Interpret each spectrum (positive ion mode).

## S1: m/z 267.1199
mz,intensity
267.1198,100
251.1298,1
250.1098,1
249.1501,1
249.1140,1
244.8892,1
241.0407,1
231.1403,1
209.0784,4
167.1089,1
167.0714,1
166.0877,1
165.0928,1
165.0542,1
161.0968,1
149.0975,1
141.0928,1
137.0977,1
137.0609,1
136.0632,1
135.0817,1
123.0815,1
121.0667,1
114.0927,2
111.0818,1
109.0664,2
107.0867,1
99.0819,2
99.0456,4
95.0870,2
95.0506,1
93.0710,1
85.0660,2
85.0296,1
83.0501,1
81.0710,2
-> Best ion formula, uncertain: C12H20NaO5+. This scan alone may not settle the call. Retention time: 67 s.

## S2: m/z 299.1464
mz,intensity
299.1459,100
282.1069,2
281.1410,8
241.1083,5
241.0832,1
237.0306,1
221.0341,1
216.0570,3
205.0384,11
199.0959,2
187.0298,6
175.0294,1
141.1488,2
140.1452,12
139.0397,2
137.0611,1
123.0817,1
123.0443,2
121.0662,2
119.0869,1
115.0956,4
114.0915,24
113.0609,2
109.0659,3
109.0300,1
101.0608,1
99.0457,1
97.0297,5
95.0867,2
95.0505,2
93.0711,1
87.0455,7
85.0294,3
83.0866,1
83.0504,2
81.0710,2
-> Best ion formula, uncertain: C13H24NaO6+. This scan alone may not settle the call. Retention time: 65 s.

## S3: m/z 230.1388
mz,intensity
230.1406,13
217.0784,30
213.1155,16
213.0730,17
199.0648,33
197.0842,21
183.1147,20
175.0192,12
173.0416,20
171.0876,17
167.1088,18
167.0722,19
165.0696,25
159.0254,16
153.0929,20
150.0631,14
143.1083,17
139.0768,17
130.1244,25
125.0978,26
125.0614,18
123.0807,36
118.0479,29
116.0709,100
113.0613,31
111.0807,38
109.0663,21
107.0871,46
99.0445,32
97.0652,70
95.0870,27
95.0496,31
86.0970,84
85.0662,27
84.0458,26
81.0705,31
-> Best ion formula, uncertain: C11H20NO4+. Retention time: 60 s.

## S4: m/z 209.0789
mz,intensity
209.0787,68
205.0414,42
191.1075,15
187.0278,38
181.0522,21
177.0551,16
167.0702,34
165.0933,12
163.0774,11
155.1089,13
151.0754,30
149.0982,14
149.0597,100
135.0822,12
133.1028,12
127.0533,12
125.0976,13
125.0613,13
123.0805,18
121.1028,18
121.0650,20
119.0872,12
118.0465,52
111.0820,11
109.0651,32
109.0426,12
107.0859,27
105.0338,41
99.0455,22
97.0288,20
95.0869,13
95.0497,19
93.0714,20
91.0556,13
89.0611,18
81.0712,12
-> Best ion formula, uncertain: C9H14NaO4+. This scan alone may not settle the call. Retention time: 60 s.

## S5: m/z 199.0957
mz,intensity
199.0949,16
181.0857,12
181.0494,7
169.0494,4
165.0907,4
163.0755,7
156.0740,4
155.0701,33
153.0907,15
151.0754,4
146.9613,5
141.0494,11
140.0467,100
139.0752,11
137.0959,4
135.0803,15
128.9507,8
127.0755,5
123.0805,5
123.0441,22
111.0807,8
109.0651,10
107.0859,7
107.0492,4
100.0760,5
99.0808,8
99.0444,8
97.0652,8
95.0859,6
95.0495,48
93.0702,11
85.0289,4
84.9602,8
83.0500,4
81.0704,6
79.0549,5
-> Best ion formula, uncertain: C10H15O4+. This scan alone may not settle the call. Retention time: 67 s.
Peaks: 79.0549 C6H7+ (C4H8O4 lost) | 81.0704 C6H9+ (C4H6O4 lost) | 83.0500 C5H7O+ (C5H8O3 lost) | 85.0289 C4H5O2+ (C6H10O2 lost) | 93.0702 C7H9+ (C3H6O4 lost) | 95.0495 C6H7O+ (C4H8O3 lost) | 95.0859 C7H11+ (C3H4O4 lost) | 97.0652 C6H9O+ (C4H6O3 lost) | 99.0444 C5H7O2+ (C5H8O2 lost) | 99.0808 C6H11O+ (C4H4O3 lost) | 107.0859 C8H11+ (C2H4O4 lost) | 109.0651 C7H9O+ (C3H6O3 lost) | 111.0807 C7H11O+ (C3H4O3 lost) | 123.0441 C7H7O2+ (C3H8O2 lost) | 127.0755 C7H11O2+ (C3H4O2 lost) | 139.0752 C8H11O2+ (C2H4O2 lost) | 140.0467 C7H8O3+• | 153.0907 C9H13O2+ (CH2O2 lost) | 155.0701 C8H11O3+ (C2H4O lost) | 163.0755 C10H11O2+ (2 H2O lost) | 169.0494 C8H9O4+ (C2H6 lost) | 181.0857 C10H13O3+ (H2O lost) | 199.0949 precursor

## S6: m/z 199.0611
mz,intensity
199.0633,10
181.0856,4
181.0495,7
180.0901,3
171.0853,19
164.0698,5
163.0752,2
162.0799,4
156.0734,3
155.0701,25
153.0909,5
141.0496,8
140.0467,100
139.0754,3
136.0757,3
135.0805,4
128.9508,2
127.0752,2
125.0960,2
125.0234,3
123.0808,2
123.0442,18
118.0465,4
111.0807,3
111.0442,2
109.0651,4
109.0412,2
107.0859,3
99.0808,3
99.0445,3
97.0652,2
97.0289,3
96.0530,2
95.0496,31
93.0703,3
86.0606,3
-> [M+H]+ of C9H10O5; a weak lead is Syringic acid, COc1cc(C(=O)O)cc(OC)c1O or something close to it. Retention time: 61 s.
Peaks: 95.0496 C6H7O+ (C3H4O4 lost) | 109.0651 C7H9O+ (C2H2O4 lost) | 123.0442 C7H7O2+ (C2H4O3 lost) | 140.0467 C7H8O3+• | 155.0701 C8H11O3+ (CO2 lost) | 181.0495 C9H9O4+ (H2O lost)
Chance of each structure for C9H10O5 [M+H]+: 0.34 Syringic acid, COc1cc(C(=O)O)cc(OC)c1O | 0.16 3-Hydroxy-4,5-dimethoxybenzoic acid, COc1cc(C(=O)O)cc(O)c1OC | 0.50 none of these

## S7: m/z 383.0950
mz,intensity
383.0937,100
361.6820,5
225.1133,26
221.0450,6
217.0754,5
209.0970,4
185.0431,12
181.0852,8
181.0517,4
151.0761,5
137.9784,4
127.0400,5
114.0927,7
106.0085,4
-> Ion formula C15H20NaO10+; adduct and structure open. This scan alone may not settle the call. Retention time: 68 s.

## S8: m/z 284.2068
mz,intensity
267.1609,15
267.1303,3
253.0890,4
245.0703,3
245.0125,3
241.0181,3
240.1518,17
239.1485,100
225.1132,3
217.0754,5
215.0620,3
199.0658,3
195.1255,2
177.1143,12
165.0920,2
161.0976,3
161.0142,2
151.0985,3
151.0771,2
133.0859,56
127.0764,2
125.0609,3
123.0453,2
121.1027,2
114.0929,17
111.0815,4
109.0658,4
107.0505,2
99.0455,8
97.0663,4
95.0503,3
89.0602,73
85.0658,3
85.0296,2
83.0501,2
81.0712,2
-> Ion C12H30NO6+, likely [M+NH4]+ of C12H26O6; structure open. This scan alone may not settle the call. Retention time: 66 s.
Peaks: 89.0602 C4H9O2+ (C8H21NO4 lost) | 133.0859 C6H13O3+ (C6H17NO3 lost) | 239.1485 C10H23O6+ (C2H7N lost)

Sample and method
Listed for the study as a whole: Homo sapiens, environmental samples
Mass spectrometer: Orbitrap (Q-Exactive)
Study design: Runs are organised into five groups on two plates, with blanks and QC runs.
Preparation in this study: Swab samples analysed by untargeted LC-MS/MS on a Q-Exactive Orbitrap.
Sample metadata: material: swab
Accession: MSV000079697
